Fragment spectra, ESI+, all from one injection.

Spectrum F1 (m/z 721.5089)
pic 59.062 / 11
pic 495.266 / 8 "C30H40O4P+"
pic 551.329 / 9 "C34H48O4P+"
pic 580.541 / 5
pic 607.390 / 10 "C38H56O4P+"
pic 663.455 / 25 "C42H64O4P+ loss of C2H6N2"
pic 685.431 / 6
pic 704.561 / 2
pic 708.515 / 22
pic 721.508 / 100 "precursor"
Ion formula probably C44H70N2O4P+. Another ion of the same compound would help confirm this. It comes off at 463 s.

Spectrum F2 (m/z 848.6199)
pic 184.073 / 18 "C5H15NO4P+"
pic 812.614 / 1
pic 818.606 / 18 "C48H85NO7P+ loss of CH2O"
pic 836.622 / 1
pic 837.621 / 1
pic 838.630 / 1
pic 845.896 / 1
pic 848.619 / 100 "precursor"
Ion formula probably C49H87NO8P+. It comes off at 428 s.

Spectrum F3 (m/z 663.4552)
pic 339.290 / 24
pic 439.203 / 9 "C26H32O4P+"
pic 495.267 / 31 "C30H40O4P+"
pic 551.330 / 28 "C34H48O4P+"
pic 601.521 / 9
pic 607.392 / 36 "C38H56O4P+ loss of C4H8"
pic 625.522 / 7
pic 643.528 / 7
pic 660.558 / 14
pic 663.455 / 100 "precursor"
[M+H]+ of C42H63O4P, probably Tris(2,4-di-tert-butylphenyl)phosphate, CC(C)(C)c1ccc(OP(=O)(Oc2ccc(C(C)(C)C)cc2C(C)(C)C)Oc2ccc(C(C)(C)C)cc2C(C)(C)C)c(C(C)(C)C)c1. It comes off at 463 s.
Possible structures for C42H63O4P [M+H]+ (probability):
- Tris(2,4-di-tert-butylphenyl)phosphate, CC(C)(C)c1ccc(OP(=O)(Oc2ccc(C(C)(C)C)cc2C(C)(C)C)Oc2ccc(C(C)(C)C)cc2C(C)(C)C)c(C(C)(C)C)c1: 72%
- tris(3,5-ditert-butylphenyl) phosphate, CC(C)(C)c1cc(OP(=O)(Oc2cc(C(C)(C)C)cc(C(C)(C)C)c2)Oc2cc(C(C)(C)C)cc(C(C)(C)C)c2)cc(C(C)(C)C)c1: 4%
- none of these: 24%

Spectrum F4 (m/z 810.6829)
pic 184.073 / 20
pic 264.269 / 16 "C18H34N+"
pic 612.609 / 9 "C42H78NO+"
pic 630.619 / 32 "C42H80NO2+"
pic 648.628 / 4 "C42H82NO3+"
pic 669.608 / 2
pic 751.581 / 2
pic 790.631 / 10
pic 792.670 / 100 "C48H90NO7+ loss of H2O"
A weak lead: HexCer 42:2;O2, C48H91NO8, [M+H]+. It comes off at 478 s.

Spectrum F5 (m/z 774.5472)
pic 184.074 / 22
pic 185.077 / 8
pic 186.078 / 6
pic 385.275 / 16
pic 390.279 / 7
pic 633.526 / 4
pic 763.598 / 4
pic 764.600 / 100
The ion is C45H77NO7P+. It comes off at 405 s.

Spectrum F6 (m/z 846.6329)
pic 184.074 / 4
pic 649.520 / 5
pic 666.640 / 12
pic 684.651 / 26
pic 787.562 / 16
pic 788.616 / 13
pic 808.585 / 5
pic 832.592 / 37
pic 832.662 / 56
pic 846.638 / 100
Ion formula probably C48H90NNaO7P+. A better scan would help confirm this. It comes off at 482 s.

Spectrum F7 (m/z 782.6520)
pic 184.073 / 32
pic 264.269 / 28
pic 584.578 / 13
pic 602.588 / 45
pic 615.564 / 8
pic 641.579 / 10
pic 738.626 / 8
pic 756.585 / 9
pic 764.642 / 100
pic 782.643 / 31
Losses from the precursor: H2O to 764.642, C6H12O6 to 602.588. Formula: undetermined. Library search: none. It comes off at 448 s.

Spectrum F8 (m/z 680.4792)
pic 439.204 / 4 "C26H32O4P+"
pic 495.267 / 19 "C30H40O4P+"
pic 551.330 / 21 "C34H48O4P+"
pic 607.393 / 28 "C38H56O4P+ loss of C4H11N"
pic 663.455 / 100 "C42H64O4P+ loss of NH3"
pic 680.482 / 9 "precursor"
[M+NH4]+ of C42H63O4P, probably Tris(2,4-di-tert-butylphenyl)phosphate, CC(C)(C)c1ccc(OP(=O)(Oc2ccc(C(C)(C)C)cc2C(C)(C)C)Oc2ccc(C(C)(C)C)cc2C(C)(C)C)c(C(C)(C)C)c1. Class: Organic phosphoric acids and derivatives. It comes off at 461 s.
Possible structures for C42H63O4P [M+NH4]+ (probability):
- Tris(2,4-di-tert-butylphenyl)phosphate, CC(C)(C)c1ccc(OP(=O)(Oc2ccc(C(C)(C)C)cc2C(C)(C)C)Oc2ccc(C(C)(C)C)cc2C(C)(C)C)c(C(C)(C)C)c1: 73%
- tris(3,5-ditert-butylphenyl) phosphate, CC(C)(C)c1cc(OP(=O)(Oc2cc(C(C)(C)C)cc(C(C)(C)C)c2)Oc2cc(C(C)(C)C)cc(C(C)(C)C)c2)cc(C(C)(C)C)c1: 4%
- none of these: 23%

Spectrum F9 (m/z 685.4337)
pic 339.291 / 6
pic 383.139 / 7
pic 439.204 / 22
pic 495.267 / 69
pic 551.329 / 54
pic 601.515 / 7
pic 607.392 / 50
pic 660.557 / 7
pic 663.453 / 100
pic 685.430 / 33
The ion is C42H63NaO4P+. Class: Organic phosphoric acids and derivatives. It comes off at 463 s.

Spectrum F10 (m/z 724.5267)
pic 203.180 / 1
pic 266.285 / 1
pic 269.226 / 1
pic 279.268 / 1
pic 361.275 / 38 "C23H37O3+"
pic 364.262 / 20
pic 484.283 / 3 "C25H43NO6P+"
pic 583.510 / 12 "C39H67O3+"
pic 706.516 / 2 "C41H73NO6P+ loss of H2O"
pic 724.530 / 100 "precursor"
A weak lead: PE O-36:5, C41H74NO7P, [M+H]+. It comes off at 404 s.

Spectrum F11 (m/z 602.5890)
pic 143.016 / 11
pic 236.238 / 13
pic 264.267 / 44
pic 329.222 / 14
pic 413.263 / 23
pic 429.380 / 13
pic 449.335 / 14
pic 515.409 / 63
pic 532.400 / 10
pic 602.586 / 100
The ion is C40H76NO2+. A better scan would help confirm this. It comes off at 486 s.

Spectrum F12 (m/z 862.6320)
pic 184.073 / 21 "C5H15NO4P+"
pic 848.619 / 41 "C49H87NO8P+ loss of CH2"
pic 862.635 / 100 "precursor"
Ion formula probably C50H89NO8P+. It comes off at 429 s.

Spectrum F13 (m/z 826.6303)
pic 184.073 / 26 "C5H15NO4P+"
pic 767.501 / 1
pic 814.632 / 27
pic 823.988 / 1
pic 826.634 / 100 "precursor"
Likely formula C47H88NO8P ([M+H]+, ion C47H89NO8P+). Class: Glycerophospholipids. A better scan would help confirm this. It comes off at 452 s.

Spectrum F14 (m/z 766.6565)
pic 184.073 / 5
pic 264.269 / 24 "C18H34N+"
pic 313.272 / 5 "C19H37O3+"
pic 337.273 / 23 "C21H37O3+"
pic 420.325 / 12 "C29H42NO+"
pic 551.503 / 7 "C35H67O4+"
pic 586.593 / 12 "C40H76NO+"
pic 615.573 / 9 "C41H75O3+"
pic 756.589 / 58
pic 766.655 / 100 "precursor"
Ion formula probably C46H88NO7+. It comes off at 478 s.

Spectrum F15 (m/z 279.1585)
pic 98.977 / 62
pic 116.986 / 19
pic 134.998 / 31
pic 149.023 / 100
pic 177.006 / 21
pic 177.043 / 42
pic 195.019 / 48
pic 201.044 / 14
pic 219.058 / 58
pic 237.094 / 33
Likely formula C16H22O4 ([M+H]+, ion C16H23O4+). Much of the strong signal is not assigned to this ion. It comes off at 480 s.

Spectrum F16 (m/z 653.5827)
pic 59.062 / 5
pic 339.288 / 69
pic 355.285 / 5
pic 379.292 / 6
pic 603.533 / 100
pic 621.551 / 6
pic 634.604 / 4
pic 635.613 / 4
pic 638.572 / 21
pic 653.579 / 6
Likely formula C39H73NO5 ([M+NH4]+, ion C39H77N2O5+). It comes off at 484 s.

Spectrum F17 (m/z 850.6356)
pic 184.073 / 19 "C5H15NO4P+"
pic 785.653 / 1
pic 786.600 / 12 "C44H85NO8P+ loss of C5H4"
pic 850.634 / 100 "precursor"
Likely formula C49H88NO8P ([M+H]+, ion C49H89NO8P+). It comes off at 449 s.

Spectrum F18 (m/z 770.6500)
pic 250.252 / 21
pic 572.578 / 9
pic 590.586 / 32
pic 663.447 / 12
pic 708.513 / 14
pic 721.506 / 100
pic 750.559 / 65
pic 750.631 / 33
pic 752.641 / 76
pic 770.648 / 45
The ion is C45H88NO8+. It comes off at 464 s.

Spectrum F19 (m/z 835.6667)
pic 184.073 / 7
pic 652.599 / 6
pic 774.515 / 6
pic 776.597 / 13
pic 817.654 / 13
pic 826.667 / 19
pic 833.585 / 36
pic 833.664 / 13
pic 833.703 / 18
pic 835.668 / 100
The ion is C47H93N2NaO6P+. A better scan would help confirm this. It comes off at 487 s.

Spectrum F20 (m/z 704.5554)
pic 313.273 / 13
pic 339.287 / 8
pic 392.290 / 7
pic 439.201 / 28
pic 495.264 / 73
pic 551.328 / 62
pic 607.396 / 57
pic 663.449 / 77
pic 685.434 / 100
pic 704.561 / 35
The ion is C39H79NO7P+. Much of the strong signal is not assigned to this ion. It comes off at 463 s.

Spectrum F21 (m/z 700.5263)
pic 266.284 / 2
pic 279.268 / 2
pic 337.273 / 56 "C21H37O3+"
pic 364.261 / 21
pic 460.282 / 3 "C23H43NO6P+"
pic 559.508 / 13 "C37H67O3+"
pic 682.516 / 2
pic 700.527 / 100 "precursor"
A weak lead: PE O-34:3, C39H74NO7P, [M+H]+. It comes off at 411 s.

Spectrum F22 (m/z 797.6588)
pic 184.073 / 100 "C5H15NO4P+"
pic 185.076 / 8
pic 653.550 / 17
pic 774.605 / 6
pic 776.561 / 3
pic 776.608 / 14
pic 786.605 / 7
pic 794.606 / 55
pic 795.079 / 3
Ion formula probably C46H90N2O6P+. It comes off at 428 s.

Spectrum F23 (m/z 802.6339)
pic 184.073 / 27 "C5H15NO4P+"
pic 640.636 / 1
pic 641.587 / 50 "C43H77O3+"
pic 782.592 / 68
pic 802.632 / 100 "precursor"
Ion formula probably C45H89NO8P+. It comes off at 468 s.

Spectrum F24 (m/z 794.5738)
pic 184.073 / 40 "C5H15NO4P+"
pic 653.552 / 100 "C43H73O4+"
pic 785.653 / 21
Ion formula probably C45H81NO8P+. It comes off at 439 s.

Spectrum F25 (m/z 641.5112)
pic 149.023 / 72 "C8H5O3+"
pic 167.032 / 7 "C6H8NaO4+"
pic 191.072 / 2
pic 209.082 / 2
pic 279.159 / 10
pic 391.283 / 27
pic 641.510 / 100 "precursor"
Likely formula C39H70O5 ([M+Na]+, ion C39H70NaO5+). A better scan would help confirm this. It comes off at 465 s.

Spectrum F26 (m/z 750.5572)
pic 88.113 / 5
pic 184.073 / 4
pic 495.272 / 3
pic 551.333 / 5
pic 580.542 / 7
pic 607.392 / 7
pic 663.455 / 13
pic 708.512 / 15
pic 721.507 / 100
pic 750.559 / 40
Losses from the precursor: C3H6 to 708.512. By mass alone: 88.113 C5H14N+. Formula: undetermined. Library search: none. It comes off at 464 s.

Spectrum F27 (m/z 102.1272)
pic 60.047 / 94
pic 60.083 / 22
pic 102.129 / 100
Ion formula probably C6H16N+. It comes off at 482 s.

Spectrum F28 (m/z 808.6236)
pic 184.074 / 31 "C5H15NO4P+"
pic 625.517 / 8
pic 641.588 / 58 "C43H77O3+"
pic 667.603 / 86 "C45H79O3+"
pic 749.511 / 11
pic 782.587 / 100
Ion formula probably C47H87NO7P+. A better scan would help confirm this. It comes off at 481 s.

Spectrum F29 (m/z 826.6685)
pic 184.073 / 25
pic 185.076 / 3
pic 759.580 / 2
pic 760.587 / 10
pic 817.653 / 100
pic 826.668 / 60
Ion formula probably C48H93NO7P+. Much of the strong signal is not assigned to this ion. It comes off at 487 s.

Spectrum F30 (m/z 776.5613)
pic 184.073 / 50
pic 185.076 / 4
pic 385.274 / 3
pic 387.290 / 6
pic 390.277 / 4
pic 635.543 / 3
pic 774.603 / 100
Ion formula probably C45H79NO7P+. A better scan would help confirm this. It comes off at 427 s.

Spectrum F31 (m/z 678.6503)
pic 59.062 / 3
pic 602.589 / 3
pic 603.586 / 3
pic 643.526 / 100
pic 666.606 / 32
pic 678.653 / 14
Likely inorganic or metal-containing ion. It comes off at 486 s.

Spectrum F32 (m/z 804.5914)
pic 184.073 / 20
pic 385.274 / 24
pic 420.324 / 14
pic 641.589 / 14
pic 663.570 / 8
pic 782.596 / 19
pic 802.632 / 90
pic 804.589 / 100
The ion is C47H83NO7P+. A better scan would help confirm this. It comes off at 468 s.

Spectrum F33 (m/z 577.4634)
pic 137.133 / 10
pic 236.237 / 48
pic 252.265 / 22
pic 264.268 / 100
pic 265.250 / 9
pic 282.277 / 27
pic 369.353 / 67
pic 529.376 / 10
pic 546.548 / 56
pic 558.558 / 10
By mass alone: 137.133 C10H17+. Formula: undetermined. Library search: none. It comes off at 483 s.

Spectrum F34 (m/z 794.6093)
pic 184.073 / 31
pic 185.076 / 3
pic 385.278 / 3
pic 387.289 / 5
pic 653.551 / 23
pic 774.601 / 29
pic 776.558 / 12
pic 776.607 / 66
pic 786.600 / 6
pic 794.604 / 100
Ion formula probably C46H85NO7P+. It comes off at 427 s.

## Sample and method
Organism or sample type: Mus musculus
Time: 10 months
Treatment: maternal Mediterranean high-fat diet, no BPA
Material: plasma
Data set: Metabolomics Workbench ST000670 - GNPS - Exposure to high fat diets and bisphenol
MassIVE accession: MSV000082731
